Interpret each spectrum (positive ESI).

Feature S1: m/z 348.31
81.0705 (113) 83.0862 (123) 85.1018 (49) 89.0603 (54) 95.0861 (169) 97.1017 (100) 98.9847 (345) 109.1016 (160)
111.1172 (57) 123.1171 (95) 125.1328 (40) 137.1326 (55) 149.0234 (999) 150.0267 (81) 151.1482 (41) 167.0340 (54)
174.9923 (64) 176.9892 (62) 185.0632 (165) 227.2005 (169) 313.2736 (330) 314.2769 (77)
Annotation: Fragments with one fitting formula: 137.1326 C10H17+, 123.1171 C9H15+, 111.1172 C8H15+, 109.1016 C8H13+, 97.1017 C7H13+, 95.0861 C7H11+, 89.0603 C4H9O2+, 83.0862 C6H11+, 81.0705 C6H9+. No formula scored well. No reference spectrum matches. RT = 31.5 min

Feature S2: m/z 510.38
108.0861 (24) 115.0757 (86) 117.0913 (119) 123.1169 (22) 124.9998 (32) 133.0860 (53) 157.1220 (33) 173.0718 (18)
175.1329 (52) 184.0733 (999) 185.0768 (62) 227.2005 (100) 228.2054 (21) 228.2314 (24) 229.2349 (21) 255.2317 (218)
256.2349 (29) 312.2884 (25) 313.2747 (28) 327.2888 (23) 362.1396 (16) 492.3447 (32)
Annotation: Fragments with one fitting formula: 117.0913 C6H13O2+, 115.0757 C6H11O2+. No formula scored well. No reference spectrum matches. RT = 31.4 min

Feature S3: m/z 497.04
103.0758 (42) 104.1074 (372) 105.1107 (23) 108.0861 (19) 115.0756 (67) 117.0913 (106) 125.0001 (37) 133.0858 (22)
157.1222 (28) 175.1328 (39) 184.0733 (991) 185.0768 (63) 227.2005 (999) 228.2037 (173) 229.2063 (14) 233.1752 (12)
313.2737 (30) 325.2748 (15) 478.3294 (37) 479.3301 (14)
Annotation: Fragments with one fitting formula: 117.0913 C6H13O2+, 115.0756 C6H11O2+, 104.1074 C5H14NO+. Often a marker: 104.1074 (choline); isomers are possible. No formula scored well. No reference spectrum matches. RT = 31.4 min

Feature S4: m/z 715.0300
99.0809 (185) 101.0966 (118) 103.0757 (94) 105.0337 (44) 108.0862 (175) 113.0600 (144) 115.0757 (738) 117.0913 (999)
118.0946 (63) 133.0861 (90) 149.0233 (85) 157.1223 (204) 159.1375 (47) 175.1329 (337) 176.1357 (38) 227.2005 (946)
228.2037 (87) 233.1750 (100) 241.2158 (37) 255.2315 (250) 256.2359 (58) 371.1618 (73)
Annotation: Fragments with one fitting formula: 117.0913 C6H13O2+, 115.0757 C6H11O2+, 113.0600 C6H9O2+, 103.0757 C5H11O2+, 101.0966 C6H13O+, 99.0809 C6H11O+. No formula scored well. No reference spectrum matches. RT = 31.5 min

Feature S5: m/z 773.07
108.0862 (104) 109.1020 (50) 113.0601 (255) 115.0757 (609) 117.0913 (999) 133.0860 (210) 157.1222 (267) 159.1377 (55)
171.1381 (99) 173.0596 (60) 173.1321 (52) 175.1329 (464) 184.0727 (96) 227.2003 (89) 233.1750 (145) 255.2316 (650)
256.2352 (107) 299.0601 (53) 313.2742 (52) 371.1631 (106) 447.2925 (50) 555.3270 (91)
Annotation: Fragments with one fitting formula: 117.0913 C6H13O2+, 115.0757 C6H11O2+, 113.0601 C6H9O2+, 109.1020 C8H13+. No formula scored well. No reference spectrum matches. RT = 31.5 min

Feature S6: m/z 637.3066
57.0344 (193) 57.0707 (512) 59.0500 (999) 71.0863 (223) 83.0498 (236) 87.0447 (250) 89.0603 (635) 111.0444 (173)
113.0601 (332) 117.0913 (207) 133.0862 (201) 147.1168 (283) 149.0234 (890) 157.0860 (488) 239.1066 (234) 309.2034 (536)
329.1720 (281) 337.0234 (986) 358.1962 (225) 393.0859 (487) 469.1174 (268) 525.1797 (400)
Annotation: Fragments with one fitting formula: 117.0913 C6H13O2+, 113.0601 C6H9O2+, 111.0444 C6H7O2+, 89.0603 C4H9O2+, 87.0447 C4H7O2+, 83.0498 C5H7O+, 71.0863 C5H11+, 59.0500 C3H7O+. Often a marker: 89.0603 (polyethylene glycol unit); isomers are possible. No formula scored well. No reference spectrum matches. RT = 31.5 min

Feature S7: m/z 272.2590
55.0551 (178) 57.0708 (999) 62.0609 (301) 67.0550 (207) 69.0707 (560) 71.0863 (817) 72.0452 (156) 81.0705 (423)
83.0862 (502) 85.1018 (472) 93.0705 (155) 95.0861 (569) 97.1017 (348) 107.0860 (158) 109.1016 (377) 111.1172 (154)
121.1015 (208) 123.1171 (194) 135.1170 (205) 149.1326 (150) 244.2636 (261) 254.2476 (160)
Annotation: Fragments with one fitting formula: 111.1172 C8H15+, 97.1017 C7H13+, 85.1018 C6H13+, 83.0862 C6H11+, 72.0452 C3H6NO+, 71.0863 C5H11+, 69.0707 C5H9+, 67.0550 C5H7+, 62.0609 C2H8NO+. No formula scored well. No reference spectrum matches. RT = 31.5 min

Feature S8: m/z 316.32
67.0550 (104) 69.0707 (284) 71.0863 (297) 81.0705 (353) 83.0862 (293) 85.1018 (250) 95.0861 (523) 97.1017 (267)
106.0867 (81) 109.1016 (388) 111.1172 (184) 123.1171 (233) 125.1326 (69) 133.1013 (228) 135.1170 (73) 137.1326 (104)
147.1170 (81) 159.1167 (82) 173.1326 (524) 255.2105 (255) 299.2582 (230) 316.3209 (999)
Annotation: Fragments with one fitting formula: 111.1172 C8H15+, 109.1016 C8H13+, 106.0867 C4H12NO2+, 97.1017 C7H13+, 95.0861 C7H11+, 85.1018 C6H13+, 83.0862 C6H11+, 81.0705 C6H9+, 71.0863 C5H11+, 69.0707 C5H9+, 67.0550 C5H7+. No formula scored well. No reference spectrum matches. RT = 31.5 min

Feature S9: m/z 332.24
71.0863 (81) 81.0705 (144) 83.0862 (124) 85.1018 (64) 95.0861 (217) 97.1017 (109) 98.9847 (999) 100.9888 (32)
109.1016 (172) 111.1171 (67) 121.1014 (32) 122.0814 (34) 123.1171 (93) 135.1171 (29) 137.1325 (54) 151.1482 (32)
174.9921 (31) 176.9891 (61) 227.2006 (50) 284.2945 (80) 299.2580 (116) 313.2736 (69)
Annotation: Fragments with one fitting formula: 137.1325 C10H17+, 123.1171 C9H15+, 111.1171 C8H15+, 109.1016 C8H13+, 97.1017 C7H13+, 95.0861 C7H11+, 85.1018 C6H13+, 83.0862 C6H11+, 81.0705 C6H9+, 71.0863 C5H11+. No formula scored well. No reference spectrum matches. RT = 31.5 min

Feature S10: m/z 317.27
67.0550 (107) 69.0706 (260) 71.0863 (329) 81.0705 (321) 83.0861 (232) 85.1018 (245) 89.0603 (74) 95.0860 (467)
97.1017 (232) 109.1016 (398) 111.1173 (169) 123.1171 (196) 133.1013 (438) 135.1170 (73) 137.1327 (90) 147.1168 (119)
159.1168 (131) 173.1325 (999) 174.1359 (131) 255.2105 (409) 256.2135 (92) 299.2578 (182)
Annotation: Fragments with one fitting formula: 111.1173 C8H15+, 109.1016 C8H13+, 97.1017 C7H13+, 95.0860 C7H11+, 89.0603 C4H9O2+, 85.1018 C6H13+, 83.0861 C6H11+, 81.0705 C6H9+, 71.0863 C5H11+, 69.0706 C5H9+, 67.0550 C5H7+. No formula scored well. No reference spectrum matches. RT = 31.4 min

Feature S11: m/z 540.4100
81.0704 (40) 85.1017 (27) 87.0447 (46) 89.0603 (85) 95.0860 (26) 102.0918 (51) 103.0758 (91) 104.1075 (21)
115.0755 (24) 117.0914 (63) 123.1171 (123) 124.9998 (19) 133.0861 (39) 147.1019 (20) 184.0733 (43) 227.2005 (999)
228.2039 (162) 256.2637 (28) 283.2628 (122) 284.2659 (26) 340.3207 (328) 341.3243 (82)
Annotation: Fragments with one fitting formula: 123.1171 C9H15+, 117.0914 C6H13O2+, 103.0758 C5H11O2+, 102.0918 C5H12NO+, 89.0603 C4H9O2+. No formula scored well. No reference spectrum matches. RT = 31.5 min

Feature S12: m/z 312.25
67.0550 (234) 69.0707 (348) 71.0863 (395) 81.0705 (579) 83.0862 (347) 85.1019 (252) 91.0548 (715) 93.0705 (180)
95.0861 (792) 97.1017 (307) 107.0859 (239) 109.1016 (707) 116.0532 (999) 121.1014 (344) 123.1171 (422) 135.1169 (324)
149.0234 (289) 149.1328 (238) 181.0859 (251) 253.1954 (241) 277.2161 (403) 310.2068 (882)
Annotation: Fragments with one fitting formula: 109.1016 C8H13+, 107.0859 C8H11+, 97.1017 C7H13+, 95.0861 C7H11+, 93.0705 C7H9+, 91.0548 C7H7+, 85.1019 C6H13+, 83.0862 C6H11+, 81.0705 C6H9+, 71.0863 C5H11+, 69.0707 C5H9+, 67.0550 C5H7+. Often a marker: 91.0548 (benzyl or tropylium); isomers are possible. No formula scored well. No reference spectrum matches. RT = 31.5 min

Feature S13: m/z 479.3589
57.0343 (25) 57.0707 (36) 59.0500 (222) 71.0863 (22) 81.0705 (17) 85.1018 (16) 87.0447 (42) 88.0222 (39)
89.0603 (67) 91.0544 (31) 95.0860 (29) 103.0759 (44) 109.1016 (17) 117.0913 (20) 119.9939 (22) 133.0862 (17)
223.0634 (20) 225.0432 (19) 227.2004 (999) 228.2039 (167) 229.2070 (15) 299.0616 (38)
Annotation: Fragments with one fitting formula: 89.0603 C4H9O2+, 59.0500 C3H7O+. No formula scored well. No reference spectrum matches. RT = 31.4 min

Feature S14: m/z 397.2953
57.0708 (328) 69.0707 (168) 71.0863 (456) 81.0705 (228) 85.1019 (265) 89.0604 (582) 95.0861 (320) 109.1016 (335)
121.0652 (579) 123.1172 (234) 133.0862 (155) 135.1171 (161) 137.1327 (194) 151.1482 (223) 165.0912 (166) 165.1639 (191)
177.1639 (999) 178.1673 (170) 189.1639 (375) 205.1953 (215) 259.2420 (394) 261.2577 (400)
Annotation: Fragments with one fitting formula: 165.1639 C12H21+, 151.1482 C11H19+, 137.1327 C10H17+, 135.1171 C10H15+, 123.1172 C9H15+, 121.0652 C8H9O+, 109.1016 C8H13+, 95.0861 C7H11+, 89.0604 C4H9O2+, 85.1019 C6H13+, 81.0705 C6H9+, 71.0863 C5H11+, 69.0707 C5H9+. Often a marker: 89.0604 (polyethylene glycol unit); isomers are possible. No formula scored well. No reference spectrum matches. RT = 31.5 min

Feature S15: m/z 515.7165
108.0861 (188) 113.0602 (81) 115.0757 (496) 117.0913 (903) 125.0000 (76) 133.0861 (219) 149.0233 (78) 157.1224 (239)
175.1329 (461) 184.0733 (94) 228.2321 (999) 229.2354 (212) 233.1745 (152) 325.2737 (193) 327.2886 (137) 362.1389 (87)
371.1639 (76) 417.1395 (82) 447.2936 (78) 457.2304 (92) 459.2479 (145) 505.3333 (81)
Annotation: Fragments with one fitting formula: 117.0913 C6H13O2+, 115.0757 C6H11O2+, 113.0602 C6H9O2+. No formula scored well. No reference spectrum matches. RT = 31.5 min

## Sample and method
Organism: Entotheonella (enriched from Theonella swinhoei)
Acquired on: Q Exactive
Preparation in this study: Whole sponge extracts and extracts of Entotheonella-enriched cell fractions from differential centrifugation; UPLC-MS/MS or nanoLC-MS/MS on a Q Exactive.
Study design: Extracts of the marine sponge Theonella swinhoei (yellow chemotype) were compared with extracts of Entotheonella-enriched cell fractions obtained by differential centrifugation. The aim was to show which sponge natural products are associated with the Entotheonella symbiont.
Title: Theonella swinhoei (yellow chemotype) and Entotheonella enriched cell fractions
